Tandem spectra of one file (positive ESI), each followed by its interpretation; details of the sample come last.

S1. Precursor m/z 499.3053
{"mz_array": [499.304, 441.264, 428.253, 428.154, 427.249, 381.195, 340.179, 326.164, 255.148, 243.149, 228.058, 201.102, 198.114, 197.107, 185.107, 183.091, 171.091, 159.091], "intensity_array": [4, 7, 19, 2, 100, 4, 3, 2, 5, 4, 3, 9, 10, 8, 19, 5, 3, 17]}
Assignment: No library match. Tentative formulas, best first: C31H39N4O2+ 0.14. Low-mass fragments fit 159.091 C10H11N2+. RT = 8.7 min

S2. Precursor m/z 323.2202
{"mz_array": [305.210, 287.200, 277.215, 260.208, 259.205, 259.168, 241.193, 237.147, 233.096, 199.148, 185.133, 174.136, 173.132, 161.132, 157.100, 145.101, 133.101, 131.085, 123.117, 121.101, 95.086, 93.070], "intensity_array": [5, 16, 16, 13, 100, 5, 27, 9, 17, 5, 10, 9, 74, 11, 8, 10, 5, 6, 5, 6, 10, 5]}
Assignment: C19H31O4+; most likely C19H30O4 as [M+H]+. No structure assigned. RT = 9.0 min.
Peaks:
305.210 C19H29O3+
287.200 C19H27O2+
277.215 C18H29O2+
259.205 C18H27O+
259.168 C17H23O2+
173.132 C13H17+
161.132 C12H17+
157.100 C12H13+
145.101 C11H13+
133.101 C10H13+
131.085 C10H11+
123.117 C9H15+
121.101 C9H13+
95.086 C7H11+
93.070 C7H9+

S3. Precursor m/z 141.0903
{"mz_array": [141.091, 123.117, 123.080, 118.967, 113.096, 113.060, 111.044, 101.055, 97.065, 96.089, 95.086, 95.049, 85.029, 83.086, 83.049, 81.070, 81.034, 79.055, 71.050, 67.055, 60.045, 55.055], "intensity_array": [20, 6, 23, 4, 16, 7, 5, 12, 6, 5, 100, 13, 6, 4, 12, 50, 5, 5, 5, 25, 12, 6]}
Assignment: C8H13O2+; most likely C8H12O2 as [M+H]+. No structure assigned. RT = 8.5 min.
Peaks:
141.091 C8H13O2+ (precursor)
123.080 C8H11O+
113.096 C7H13O+
113.060 C6H9O2+
111.044 C6H7O2+
97.065 C6H9O+
95.086 C7H11+
95.049 C6H7O+
85.029 C4H5O2+
83.086 C6H11+
83.049 C5H7O+
81.070 C6H9+
81.034 C5H5O+
79.055 C6H7+
71.050 C4H7O+
67.055 C5H7+
55.055 C4H7+

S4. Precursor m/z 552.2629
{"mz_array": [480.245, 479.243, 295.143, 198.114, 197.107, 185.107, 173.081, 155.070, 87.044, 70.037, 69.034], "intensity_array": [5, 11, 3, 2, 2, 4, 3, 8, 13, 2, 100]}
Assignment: [M+NH4]+ of C24H38O13, probably CC(O)CC(=O)OC(C)CC(=O)OC(C)CC(=O)OC(C)CC(=O)OC(C)CC(=O)OC(C)CC(=O)O. Likely class: Carboxylic acids and derivatives. RT = 8.7 min.
Chance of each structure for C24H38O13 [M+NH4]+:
0.76 CC(O)CC(=O)OC(C)CC(=O)OC(C)CC(=O)OC(C)CC(=O)OC(C)CC(=O)OC(C)CC(=O)O
0.24 not listed
Peaks:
155.070 C8H11O3+
87.044 C4H7O2+
69.034 C4H5O+

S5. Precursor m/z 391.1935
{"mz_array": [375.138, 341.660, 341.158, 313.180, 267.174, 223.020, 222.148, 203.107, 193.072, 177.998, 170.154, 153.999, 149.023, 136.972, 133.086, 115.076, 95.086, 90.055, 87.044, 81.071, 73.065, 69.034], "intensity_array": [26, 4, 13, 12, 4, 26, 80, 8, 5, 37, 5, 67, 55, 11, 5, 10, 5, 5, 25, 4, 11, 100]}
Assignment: Best ion formula, uncertain: C25H28ClN2+. The call may need more than this one scan. Some main peaks are unassigned, so the spectrum may be mixed. RT = 8.6 min

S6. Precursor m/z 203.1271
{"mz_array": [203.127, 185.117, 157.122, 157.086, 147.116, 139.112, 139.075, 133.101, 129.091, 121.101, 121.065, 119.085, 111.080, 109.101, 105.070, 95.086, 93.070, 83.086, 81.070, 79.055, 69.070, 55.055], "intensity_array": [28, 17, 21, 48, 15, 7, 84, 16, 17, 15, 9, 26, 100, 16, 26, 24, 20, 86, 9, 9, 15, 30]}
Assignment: [M+H]+ of C10H18O4; best candidate, uncertain: 8-ethoxy-8-oxooctanoic acid, CCOC(=O)CCCCCCC(=O)O. Likely class: Fatty Acyls. RT = 8.5 min.
Chance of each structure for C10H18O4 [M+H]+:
0.66 8-ethoxy-8-oxooctanoic acid, CCOC(=O)CCCCCCC(=O)O
0.04 Sebacic acid, O=C(O)CCCCCCCCC(=O)O
0.30 not listed
Peaks:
203.127 C10H19O4+ (precursor)
185.117 C10H17O3+
157.122 C9H17O2+
157.086 C8H13O3+
139.112 C9H15O+
139.075 C8H11O2+
129.091 C7H13O2+
121.101 C9H13+
121.065 C8H9O+
119.085 C9H11+
111.080 C7H11O+
109.101 C8H13+
105.070 C8H9+
95.086 C7H11+
93.070 C7H9+
83.086 C6H11+
81.070 C6H9+
79.055 C6H7+
69.070 C5H9+
55.055 C4H7+

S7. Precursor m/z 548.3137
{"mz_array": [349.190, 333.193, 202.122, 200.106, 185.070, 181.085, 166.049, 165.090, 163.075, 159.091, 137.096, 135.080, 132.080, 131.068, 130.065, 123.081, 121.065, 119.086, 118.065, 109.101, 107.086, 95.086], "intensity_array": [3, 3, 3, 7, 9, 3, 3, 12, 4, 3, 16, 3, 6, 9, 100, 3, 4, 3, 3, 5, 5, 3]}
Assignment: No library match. Tentative formulas, best first: C29H46N3O5S+ 0.23. Low-mass fragments fit 132.080 C9H10N+, 130.065 C9H8N+, 109.101 C8H13+. RT = 8.8 min

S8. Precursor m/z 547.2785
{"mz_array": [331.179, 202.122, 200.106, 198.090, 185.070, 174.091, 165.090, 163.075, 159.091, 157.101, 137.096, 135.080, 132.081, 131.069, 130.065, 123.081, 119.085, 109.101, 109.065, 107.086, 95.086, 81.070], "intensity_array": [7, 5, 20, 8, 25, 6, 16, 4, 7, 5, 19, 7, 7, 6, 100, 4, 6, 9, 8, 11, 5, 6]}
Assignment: C32H39N2O6+; most likely C32H38N2O6 as [M+H]+. No structure assigned. RT = 8.8 min.
Peaks:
331.179 C22H23N2O+
202.122 C13H16NO+
200.106 C13H14NO+
185.070 C11H9N2O+
174.091 C11H12NO+
165.090 C10H13O2+
163.075 C10H11O2+
159.091 C10H11N2+
157.101 C12H13+
137.096 C9H13O+
135.080 C9H11O+
132.081 C9H10N+
130.065 C9H8N+
123.081 C8H11O+
119.085 C9H11+
109.101 C8H13+
109.065 C7H9O+
107.086 C8H11+
95.086 C7H11+
81.070 C6H9+

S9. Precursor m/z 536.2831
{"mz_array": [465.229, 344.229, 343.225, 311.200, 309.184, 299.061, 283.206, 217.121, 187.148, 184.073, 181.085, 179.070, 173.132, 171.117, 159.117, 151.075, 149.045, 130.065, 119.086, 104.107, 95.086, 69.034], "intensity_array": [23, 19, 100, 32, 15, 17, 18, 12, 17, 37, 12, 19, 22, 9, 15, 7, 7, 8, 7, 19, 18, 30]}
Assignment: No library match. Tentative formulas, best first: C28H42NO9+ 0.76. Assuming C28H42NO9+: fragments: 465.229 C28H33O6+, 343.225 C22H31O3+, 311.200 C21H27O2+, 309.184 C21H25O2+, 283.206 C20H27O+, 217.121 C14H17O2+, 187.148 C14H19+, 181.085 C10H13O3+, 179.070 C10H11O3+, 173.132 C13H17+, 171.117 C13H15+, 159.117 C12H15+, 151.075 C9H11O2+, 149.045 C5H9O5+, 119.086 C9H11+, 95.086 C7H11+, 69.034 C4H5O+. RT = 8.7 min

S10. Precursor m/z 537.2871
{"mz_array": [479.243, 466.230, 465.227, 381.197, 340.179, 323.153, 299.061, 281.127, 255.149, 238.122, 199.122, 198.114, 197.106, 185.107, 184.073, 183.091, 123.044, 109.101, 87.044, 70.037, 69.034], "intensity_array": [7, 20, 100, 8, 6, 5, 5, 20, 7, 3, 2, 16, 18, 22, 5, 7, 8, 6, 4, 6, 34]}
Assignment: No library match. Formula: undetermined. Low-mass fragments fit 109.101 C8H13+, 69.034 C4H5O+. RT = 8.5 min

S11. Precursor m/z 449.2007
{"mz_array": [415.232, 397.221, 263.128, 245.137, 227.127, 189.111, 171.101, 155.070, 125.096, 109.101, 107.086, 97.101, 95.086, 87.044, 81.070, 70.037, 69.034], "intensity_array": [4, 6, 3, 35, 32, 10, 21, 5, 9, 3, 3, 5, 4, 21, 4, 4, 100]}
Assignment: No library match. Tentative formulas, best first: C20H33O11+ 0.83; C21H29N4O7+ 0.16. If right, neutral C20H32O11, [M+H]+. Assuming C20H33O11+: main product ions: 245.137 C12H21O5+, 227.127 C12H19O4+, 189.111 C9H17O4+, 171.101 C9H15O3+, 155.070 C8H11O3+, 125.096 C8H13O+, 97.101 C7H13+, 95.086 C7H11+, 87.044 C4H7O2+, 81.070 C6H9+, 69.034 C4H5O+. RT = 8.5 min

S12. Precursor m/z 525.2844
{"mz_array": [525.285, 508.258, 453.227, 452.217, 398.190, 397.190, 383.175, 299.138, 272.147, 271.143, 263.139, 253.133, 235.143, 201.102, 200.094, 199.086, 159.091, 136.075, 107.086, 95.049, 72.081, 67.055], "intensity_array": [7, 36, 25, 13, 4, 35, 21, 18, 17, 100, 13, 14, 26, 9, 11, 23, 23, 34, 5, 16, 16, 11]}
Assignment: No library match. Tentative formulas, best first: C32H37N4O3+ 0.42. Precursor loses NH3 to 508.258. Low-mass fragments fit 159.091 C10H11N2+, 136.075 C8H10NO+, 95.049 C6H7O+, 72.081 C4H10N+, 67.055 C5H7+. RT = 8.4 min

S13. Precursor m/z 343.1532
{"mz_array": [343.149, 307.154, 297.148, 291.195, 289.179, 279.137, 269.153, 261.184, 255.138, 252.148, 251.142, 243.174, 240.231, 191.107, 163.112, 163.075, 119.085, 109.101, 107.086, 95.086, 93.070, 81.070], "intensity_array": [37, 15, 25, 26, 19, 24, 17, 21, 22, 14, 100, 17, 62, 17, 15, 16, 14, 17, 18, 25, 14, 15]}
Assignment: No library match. Formula: undetermined. Precursor loses CH2O2 to 297.148, C2H2O3 to 269.153. Low-mass fragments fit 163.112 C11H15O+, 119.085 C9H11+, 109.101 C8H13+, 107.086 C8H11+, 95.086 C7H11+, 93.070 C7H9+, 81.070 C6H9+. RT = 8.5 min

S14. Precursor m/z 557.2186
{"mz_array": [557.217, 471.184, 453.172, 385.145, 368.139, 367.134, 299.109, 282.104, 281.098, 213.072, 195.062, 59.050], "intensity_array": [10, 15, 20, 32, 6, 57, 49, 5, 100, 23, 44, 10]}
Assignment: [M+Na]+ of C24H38O13, probably CC(O)CC(=O)OC(C)CC(=O)OC(C)CC(=O)OC(C)CC(=O)OC(C)CC(=O)OC(C)CC(=O)O. Likely class: Carboxylic acids and derivatives. RT = 8.5 min.
Chance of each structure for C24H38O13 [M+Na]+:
0.79 CC(O)CC(=O)OC(C)CC(=O)OC(C)CC(=O)OC(C)CC(=O)OC(C)CC(=O)OC(C)CC(=O)O
0.21 not listed
Peaks:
557.217 C24H38NaO13+ (precursor)
453.172 C20H30NaO10+
299.109 C12H20NaO7+
281.098 C12H18NaO6+
213.072 C8H14NaO5+
195.062 C8H12NaO4+
59.050 C3H7O+

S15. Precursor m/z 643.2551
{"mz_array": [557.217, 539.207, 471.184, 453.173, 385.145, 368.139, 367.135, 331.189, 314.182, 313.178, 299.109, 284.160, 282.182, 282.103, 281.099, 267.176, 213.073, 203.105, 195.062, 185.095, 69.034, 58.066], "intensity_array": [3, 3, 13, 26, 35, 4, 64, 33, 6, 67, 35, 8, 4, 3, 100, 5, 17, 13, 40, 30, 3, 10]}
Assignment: [M+Na]+ of C28H44O15, probably CC(O)CC(=O)OC(C)CC(=O)OC(C)CC(=O)OC(C)CC(=O)OC(C)CC(=O)OC(C)CC(=O)OC(C)CC(=O)O. Likely class: Carboxylic acids and derivatives. RT = 8.7 min.
Chance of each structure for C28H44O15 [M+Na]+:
0.77 CC(O)CC(=O)OC(C)CC(=O)OC(C)CC(=O)OC(C)CC(=O)OC(C)CC(=O)OC(C)CC(=O)OC(C)CC(=O)O
0.23 not listed
Peaks:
385.145 C16H26NaO9+
367.135 C16H24NaO8+
299.109 C12H20NaO7+
281.099 C12H18NaO6+
213.073 C8H14NaO5+
195.062 C8H12NaO4+
185.095 C13H13O+

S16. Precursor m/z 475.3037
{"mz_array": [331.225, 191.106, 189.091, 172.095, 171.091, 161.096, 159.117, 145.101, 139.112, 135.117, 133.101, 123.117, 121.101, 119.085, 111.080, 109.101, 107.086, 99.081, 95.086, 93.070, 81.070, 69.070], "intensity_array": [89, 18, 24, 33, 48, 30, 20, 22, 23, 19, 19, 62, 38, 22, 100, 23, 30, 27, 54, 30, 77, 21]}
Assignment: Best ion formula, uncertain: C28H43O6+. RT = 8.6 min.
Peaks:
331.225 C21H31O3+
191.106 C12H15O2+
189.091 C12H13O2+
161.096 C11H13O+
159.117 C12H15+
145.101 C11H13+
139.112 C9H15O+
135.117 C10H15+
133.101 C10H13+
123.117 C9H15+
121.101 C9H13+
119.085 C9H11+
111.080 C7H11O+
109.101 C8H13+
107.086 C8H11+
99.081 C6H11O+
95.086 C7H11+
93.070 C7H9+
81.070 C6H9+
69.070 C5H9+

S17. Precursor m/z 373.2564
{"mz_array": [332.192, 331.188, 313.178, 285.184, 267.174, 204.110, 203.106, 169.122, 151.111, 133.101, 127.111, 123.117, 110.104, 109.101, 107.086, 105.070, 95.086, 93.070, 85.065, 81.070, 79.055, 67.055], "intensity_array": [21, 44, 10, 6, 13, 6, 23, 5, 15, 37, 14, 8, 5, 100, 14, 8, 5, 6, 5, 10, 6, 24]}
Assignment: Best ion formula, uncertain: C20H37O6+. RT = 8.8 min.
Peaks:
285.184 C19H25O2+
203.106 C13H15O2+
169.122 C10H17O2+
151.111 C10H15O+
133.101 C10H13+
127.111 C8H15O+
123.117 C9H15+
109.101 C8H13+
107.086 C8H11+
105.070 C8H9+
95.086 C7H11+
93.070 C7H9+
85.065 C5H9O+
81.070 C6H9+
79.055 C6H7+
67.055 C5H7+

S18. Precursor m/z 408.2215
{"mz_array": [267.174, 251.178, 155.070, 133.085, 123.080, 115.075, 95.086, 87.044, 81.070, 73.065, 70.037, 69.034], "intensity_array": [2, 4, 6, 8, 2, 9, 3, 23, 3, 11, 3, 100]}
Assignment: Best ion formula, uncertain: C18H34NO9+. This scan alone may not settle the call. RT = 8.6 min.
Peaks:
155.070 C8H11O3+
133.085 C6H13O3+
115.075 C6H11O2+
87.044 C4H7O2+
73.065 C4H9O+
69.034 C4H5O+

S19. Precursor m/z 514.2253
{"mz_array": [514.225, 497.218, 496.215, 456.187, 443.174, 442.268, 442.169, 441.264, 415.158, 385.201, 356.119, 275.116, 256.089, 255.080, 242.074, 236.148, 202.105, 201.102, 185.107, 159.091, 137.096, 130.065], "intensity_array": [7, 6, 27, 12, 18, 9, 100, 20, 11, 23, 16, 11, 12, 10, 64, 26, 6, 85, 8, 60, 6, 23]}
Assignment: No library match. Formula: undetermined. Precursor loses H2O to 496.215. Low-mass fragments fit 159.091 C10H11N2+, 130.065 C9H8N+. RT = 8.6 min

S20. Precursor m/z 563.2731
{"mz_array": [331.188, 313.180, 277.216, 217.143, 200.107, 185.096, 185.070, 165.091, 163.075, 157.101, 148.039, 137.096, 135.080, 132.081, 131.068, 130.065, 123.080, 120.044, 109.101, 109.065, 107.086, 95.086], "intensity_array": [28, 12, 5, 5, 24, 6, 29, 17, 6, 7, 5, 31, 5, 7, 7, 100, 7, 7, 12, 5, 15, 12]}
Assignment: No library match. Formula: undetermined. Low-mass fragments fit 157.101 C12H13+, 132.081 C9H10N+, 130.065 C9H8N+, 123.080 C8H11O+, 109.101 C8H13+, 107.086 C8H11+, 95.086 C7H11+. RT = 8.7 min

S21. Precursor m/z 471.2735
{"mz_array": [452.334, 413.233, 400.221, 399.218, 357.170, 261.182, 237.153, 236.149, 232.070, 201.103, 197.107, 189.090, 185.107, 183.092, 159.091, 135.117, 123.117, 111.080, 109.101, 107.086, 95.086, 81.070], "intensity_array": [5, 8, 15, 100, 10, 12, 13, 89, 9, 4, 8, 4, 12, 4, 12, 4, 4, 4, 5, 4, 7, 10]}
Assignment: Best ion formula, uncertain: C29H35N4O2+. RT = 8.8 min.
Peaks:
413.233 C26H29N4O+
399.218 C25H27N4O+
357.170 C22H21N4O+
261.182 C15H23N3O+•
197.107 C13H13N2+
185.107 C12H13N2+
183.092 C12H11N2+
159.091 C10H11N2+
111.080 C7H11O+
109.101 C8H13+
95.086 C7H11+
81.070 C6H9+

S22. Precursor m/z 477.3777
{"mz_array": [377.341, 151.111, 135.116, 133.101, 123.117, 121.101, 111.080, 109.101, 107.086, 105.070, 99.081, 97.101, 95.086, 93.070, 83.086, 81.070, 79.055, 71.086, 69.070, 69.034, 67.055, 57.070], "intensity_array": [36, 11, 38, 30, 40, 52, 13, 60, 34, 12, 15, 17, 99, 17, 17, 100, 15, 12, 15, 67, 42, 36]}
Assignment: C26H53O7+; most likely C26H52O7 as [M+H]+. No structure assigned. RT = 8.9 min.
Chance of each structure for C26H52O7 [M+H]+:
0.08 cyclohexacosane-1,1,2,2,3,3,4-heptol, OC1CCCCCCCCCCCCCCCCCCCCCCC(O)(O)C(O)(O)C1(O)O
0.05 CCCCCCCCCC(O)C(O)CCC(O)C(O)CCCCCCCCCC(O)C(=O)O (in silico)
0.87 not listed
Peaks:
377.341 C25H45O2+
151.111 C10H15O+
135.116 C10H15+
133.101 C10H13+
123.117 C9H15+
121.101 C9H13+
111.080 C7H11O+
109.101 C8H13+
107.086 C8H11+
105.070 C8H9+
99.081 C6H11O+
97.101 C7H13+
95.086 C7H11+
93.070 C7H9+
83.086 C6H11+
81.070 C6H9+
79.055 C6H7+
71.086 C5H11+
69.070 C5H9+
69.034 C4H5O+
67.055 C5H7+
57.070 C4H9+

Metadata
The study covers: Bacteria, Fungi
Acquired on: Q Exactive Plus
Material: building material coupon swab
Setting: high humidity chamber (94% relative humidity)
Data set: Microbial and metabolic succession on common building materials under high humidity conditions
